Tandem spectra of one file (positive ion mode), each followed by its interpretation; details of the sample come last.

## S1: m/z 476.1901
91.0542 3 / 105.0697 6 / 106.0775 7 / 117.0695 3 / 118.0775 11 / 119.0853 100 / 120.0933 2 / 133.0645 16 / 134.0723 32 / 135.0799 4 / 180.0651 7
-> Ion formula probably C24H30NO9+. A better scan would help confirm this. Estimated probability 0.78. RT = 621 s.
Assigned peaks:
105.0697: C8H9+
118.0775: C9H10+•
119.0853: C9H11+
133.0645: C9H9O+
134.0723: C9H10O+•
135.0799: C9H11O+
180.0651: C9H10NO3+

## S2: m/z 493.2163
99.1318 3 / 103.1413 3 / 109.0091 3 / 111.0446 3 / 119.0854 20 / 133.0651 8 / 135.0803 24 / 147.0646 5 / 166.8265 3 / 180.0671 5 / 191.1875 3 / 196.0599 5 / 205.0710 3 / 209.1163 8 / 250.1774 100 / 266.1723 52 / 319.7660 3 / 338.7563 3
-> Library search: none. Candidate ion formulas, none certain: C24H33N2O9+ (78% of fragment height). Small ions: 135.0803 C9H11O+, 119.0854 C9H11+. RT = 610 s

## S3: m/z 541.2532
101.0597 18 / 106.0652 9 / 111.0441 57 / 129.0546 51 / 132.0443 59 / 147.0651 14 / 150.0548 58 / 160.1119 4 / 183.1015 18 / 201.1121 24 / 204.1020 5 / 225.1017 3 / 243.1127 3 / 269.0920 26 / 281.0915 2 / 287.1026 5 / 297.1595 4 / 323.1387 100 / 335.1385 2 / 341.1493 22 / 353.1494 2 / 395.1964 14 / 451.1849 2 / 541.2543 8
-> Ion formula probably C29H37N2O8+. This ion alone may not settle the call. Estimated probability 0.79. RT = 592 s.
Assigned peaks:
101.0597: C5H9O2+
106.0652: C7H8N+
111.0441: C6H7O2+
129.0546: C6H9O3+
132.0443: C8H6NO+
147.0651: C6H11O4+
150.0548: C8H8NO2+
160.1119: C11H14N+
183.1015: C10H15O3+
201.1121: C10H17O4+
204.1020: C12H14NO2+
269.0920: C15H13N2O3+
287.1026: C15H15N2O4+
323.1387: C19H19N2O3+
341.1493: C19H21N2O4+
395.1964: C23H27N2O4+
541.2543: C29H37N2O8+ precursor

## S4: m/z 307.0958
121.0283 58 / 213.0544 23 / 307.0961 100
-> Ion C19H15O4+, likely [M+H]+ of C19H14O4; structure open. Estimated probability 0.82. RT = 544 s.
Chance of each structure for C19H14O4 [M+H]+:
O=C(c1ccc(O)cc1)c1ccc(O)cc1-c1ccc(O)cc1, p=12%
something else, p=88%
Assigned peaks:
121.0283: C7H5O2+
213.0544: C13H9O3+ (C6H6O lost)
307.0961: C19H15O4+ precursor

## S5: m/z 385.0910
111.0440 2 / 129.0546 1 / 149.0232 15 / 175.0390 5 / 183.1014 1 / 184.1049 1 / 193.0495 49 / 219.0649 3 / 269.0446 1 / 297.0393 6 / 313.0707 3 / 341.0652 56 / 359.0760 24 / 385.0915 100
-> Ion formula probably C20H17O8+. Estimated probability 0.87. RT = 572 s.
Assigned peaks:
149.0232: C8H5O3+
175.0390: C10H7O3+
193.0495: C10H9O4+
219.0649: C12H11O4+
297.0393: C16H9O6+ (C4H8O2 lost)
313.0707: C17H13O6+ (C3H4O2 lost)
341.0652: C18H13O7+ (C2H4O lost)
359.0760: C18H15O8+ (C2H2 lost)
385.0915: C20H17O8+ precursor

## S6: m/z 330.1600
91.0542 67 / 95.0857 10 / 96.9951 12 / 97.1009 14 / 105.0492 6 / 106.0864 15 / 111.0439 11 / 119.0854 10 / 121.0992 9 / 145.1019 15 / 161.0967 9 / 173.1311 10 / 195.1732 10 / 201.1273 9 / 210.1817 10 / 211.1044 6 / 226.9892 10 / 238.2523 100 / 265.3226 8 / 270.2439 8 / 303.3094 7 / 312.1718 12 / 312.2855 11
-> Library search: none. Formula: undetermined. Small ions: 119.0854 C9H11+, 111.0439 C6H7O2+, 106.0864 C4H12NO2+, 97.1009 C7H13+, 95.0857 C7H11+, 91.0542 C7H7+. RT = 579 s

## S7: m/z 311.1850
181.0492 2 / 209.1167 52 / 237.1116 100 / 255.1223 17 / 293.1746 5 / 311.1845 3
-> Ion C17H27O5+, likely [M+H]+ of C17H26O5; structure open. Estimated probability 0.83. RT = 562 s.
Assigned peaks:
209.1167: C12H17O3+
237.1116: C13H17O4+ (C4H10O lost)
255.1223: C13H19O5+ (C4H8 lost)
293.1746: C17H25O4+ (H2O lost)
311.1845: C17H27O5+ precursor

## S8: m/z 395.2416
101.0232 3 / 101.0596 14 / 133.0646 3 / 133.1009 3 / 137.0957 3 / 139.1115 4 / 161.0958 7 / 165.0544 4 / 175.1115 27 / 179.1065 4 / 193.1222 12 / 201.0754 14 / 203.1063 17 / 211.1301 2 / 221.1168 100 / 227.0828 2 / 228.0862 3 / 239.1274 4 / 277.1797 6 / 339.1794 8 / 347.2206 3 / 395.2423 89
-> Ion formula probably C22H35O6+. This ion alone may not settle the call. Estimated probability 0.53. RT = 582 s.
Assigned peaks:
101.0596: C5H9O2+
139.1115: C9H15O+
161.0958: C11H13O+
165.0544: C9H9O3+
175.1115: C12H15O+
179.1065: C11H15O2+
193.1222: C12H17O2+
201.0754: C9H13O5+
203.1063: C13H15O2+
221.1168: C13H17O3+
277.1797: C17H25O3+
339.1794: C18H27O6+ (C4H8 lost)
395.2423: C22H35O6+ precursor

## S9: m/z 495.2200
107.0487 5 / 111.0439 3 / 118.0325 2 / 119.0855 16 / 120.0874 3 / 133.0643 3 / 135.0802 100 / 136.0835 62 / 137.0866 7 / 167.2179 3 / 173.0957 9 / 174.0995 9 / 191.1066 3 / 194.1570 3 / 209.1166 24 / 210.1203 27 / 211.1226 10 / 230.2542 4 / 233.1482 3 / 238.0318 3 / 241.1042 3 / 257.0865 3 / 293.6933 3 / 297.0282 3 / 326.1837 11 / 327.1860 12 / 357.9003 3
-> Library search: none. Formula: undetermined. Small ions: 135.0802 C9H11O+, 119.0855 C9H11+. RT = 619 s

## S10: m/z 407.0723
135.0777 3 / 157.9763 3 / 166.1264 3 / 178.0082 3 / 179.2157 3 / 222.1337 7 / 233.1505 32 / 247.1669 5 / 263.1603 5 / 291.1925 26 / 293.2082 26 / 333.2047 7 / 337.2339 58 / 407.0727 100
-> Ion formula probably C20H16NaO8+. This ion alone may not settle the call. RT = 612 s

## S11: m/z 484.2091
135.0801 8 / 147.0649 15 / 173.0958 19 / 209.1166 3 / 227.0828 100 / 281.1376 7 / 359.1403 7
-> Tentatively CC1CC(=O)NN=C1c1ccc(NCC(C)(C)NCC(O)COc2cc(Cl)ccc2C#N)cc1 (C25H30ClN5O3, [M+H]+). A better scan would help confirm this. Estimated probability 0.63. RT = 565 s.
Chance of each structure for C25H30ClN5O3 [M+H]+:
CC1CC(=O)NN=C1c1ccc(NCC(C)(C)NCC(O)COc2cc(Cl)ccc2C#N)cc1, p=63%
something else, p=37%
Assigned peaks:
135.0801: C9H11O+
173.0958: C12H13O+
227.0828: C12H16ClO2+
281.1376: C10H22ClN4O3+
359.1403: C21H24ClO3+

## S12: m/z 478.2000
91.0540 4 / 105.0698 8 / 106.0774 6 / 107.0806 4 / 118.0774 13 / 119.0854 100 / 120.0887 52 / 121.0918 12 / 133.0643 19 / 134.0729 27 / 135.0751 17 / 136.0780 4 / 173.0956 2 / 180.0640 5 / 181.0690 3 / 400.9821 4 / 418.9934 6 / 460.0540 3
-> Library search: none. Formula: undetermined. Small ions: 119.0854 C9H11+, 105.0698 C8H9+. RT = 620 s

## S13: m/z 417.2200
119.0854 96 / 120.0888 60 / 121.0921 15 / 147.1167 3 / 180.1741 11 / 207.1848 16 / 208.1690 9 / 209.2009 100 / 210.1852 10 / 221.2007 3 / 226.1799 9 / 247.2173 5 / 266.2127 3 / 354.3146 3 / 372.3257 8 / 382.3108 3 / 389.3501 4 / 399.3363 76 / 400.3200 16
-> Ion formula probably C23H33N2O3S+. A better scan would help confirm this. Estimated probability 0.77. RT = 608 s.
Assigned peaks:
119.0854: C9H11+
180.1741: C12H22N+
207.1848: C13H23N2+
208.1690: C13H22NO+
209.2009: C13H25N2+
210.1852: C13H24NO+
226.1799: C13H24NO2+
247.2173: C16H27N2+

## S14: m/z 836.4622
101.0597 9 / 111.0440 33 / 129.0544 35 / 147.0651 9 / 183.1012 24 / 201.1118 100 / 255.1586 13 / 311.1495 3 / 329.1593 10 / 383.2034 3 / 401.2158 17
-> Ion C40H70NO17+, likely [M+NH4]+ of C40H66O17; structure open. Estimated probability 0.81. RT = 569 s.
Chance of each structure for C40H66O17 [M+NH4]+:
O=C(O)CCCCC(=O)OCCCCOC(=O)CCCCC(=O)OCCCCOC(=O)CCCCC(=O)OCCCCOC(=O)CCCCC(=O)OCCCCO (in silico), p=20%
something else, p=80%
Assigned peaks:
101.0597: C5H9O2+
111.0440: C6H7O2+
129.0544: C6H9O3+
147.0651: C6H11O4+
183.1012: C10H15O3+
201.1118: C10H17O4+
255.1586: C14H23O4+
329.1593: C16H25O7+
401.2158: C20H33O8+

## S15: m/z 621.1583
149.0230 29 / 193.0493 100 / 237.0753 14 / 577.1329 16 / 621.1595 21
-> Ion formula probably C32H29O13+. This ion alone may not settle the call. Estimated probability 0.72. RT = 614 s.
Assigned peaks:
149.0230: C8H5O3+
193.0493: C10H9O4+
237.0753: C12H13O5+
577.1329: C30H25O12+ (C2H4O lost)
621.1595: C32H29O13+ precursor

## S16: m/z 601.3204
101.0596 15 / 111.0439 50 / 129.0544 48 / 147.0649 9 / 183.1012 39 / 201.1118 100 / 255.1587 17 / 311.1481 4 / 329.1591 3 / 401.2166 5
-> [M+H]+ of C30H48O12; probably (AA-BD)3 cyclic, O=C1CCCCC(=O)OCCCCOC(=O)CCCCC(=O)OCCCCOC(=O)CCCCC(=O)OCCCCO1 or a near isomer. Estimated probability 0.77. RT = 633 s.
Chance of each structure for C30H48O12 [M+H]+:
(AA-BD)3 cyclic, O=C1CCCCC(=O)OCCCCOC(=O)CCCCC(=O)OCCCCOC(=O)CCCCC(=O)OCCCCO1, p=40%
something else, p=60%
Assigned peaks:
101.0596: C5H9O2+
111.0439: C6H7O2+
129.0544: C6H9O3+
147.0649: C6H11O4+
183.1012: C10H15O3+
201.1118: C10H17O4+
255.1587: C14H23O4+
401.2166: C20H33O8+

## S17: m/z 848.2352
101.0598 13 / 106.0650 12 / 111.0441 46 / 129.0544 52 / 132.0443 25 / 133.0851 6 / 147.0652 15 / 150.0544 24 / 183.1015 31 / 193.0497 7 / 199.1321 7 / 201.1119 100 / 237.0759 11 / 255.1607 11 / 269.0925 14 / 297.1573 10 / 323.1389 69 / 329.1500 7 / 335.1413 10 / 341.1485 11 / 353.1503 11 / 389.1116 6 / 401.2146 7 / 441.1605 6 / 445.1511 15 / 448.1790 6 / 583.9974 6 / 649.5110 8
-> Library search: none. Formula: undetermined. Small ions: 147.0652 C6H11O4+, 129.0544 C6H9O3+, 111.0441 C6H7O2+, 106.0650 C7H8N+, 101.0598 C5H9O2+. RT = 585 s

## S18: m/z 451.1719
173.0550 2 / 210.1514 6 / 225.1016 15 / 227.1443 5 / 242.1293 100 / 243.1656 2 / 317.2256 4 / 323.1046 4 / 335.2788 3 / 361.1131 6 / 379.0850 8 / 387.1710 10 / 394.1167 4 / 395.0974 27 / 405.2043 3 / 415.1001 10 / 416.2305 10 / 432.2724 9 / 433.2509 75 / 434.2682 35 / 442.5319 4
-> Ion formula probably C24H28NaO7+. This ion alone may not settle the call. Some main peaks are unassigned, so the spectrum may be mixed. RT = 548 s

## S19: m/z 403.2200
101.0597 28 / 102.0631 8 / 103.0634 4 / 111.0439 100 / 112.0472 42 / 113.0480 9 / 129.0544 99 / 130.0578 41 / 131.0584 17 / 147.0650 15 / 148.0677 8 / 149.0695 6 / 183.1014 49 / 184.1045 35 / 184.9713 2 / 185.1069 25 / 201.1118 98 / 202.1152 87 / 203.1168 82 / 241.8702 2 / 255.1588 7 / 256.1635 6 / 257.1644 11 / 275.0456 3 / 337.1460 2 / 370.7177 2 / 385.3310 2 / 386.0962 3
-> Reads as magnesium adduct ion (MgC16H35N4O4S+). Estimated probability 0.52. RT = 571 s

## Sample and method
Source: Homo sapiens
Mass spectrometer: LTQ Orbitrap Velos
Preparation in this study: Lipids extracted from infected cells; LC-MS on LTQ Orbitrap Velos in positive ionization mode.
Sample metadata: material: cells; treatment: icSARS-CoV infection; method: lipidomics, positive ionization, LTQ Orbitrap Velos; dose: MOI 5; time: 48 h post-infection; strain: 2B4
Dataset: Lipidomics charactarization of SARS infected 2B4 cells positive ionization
Keywords: proteomics
Repository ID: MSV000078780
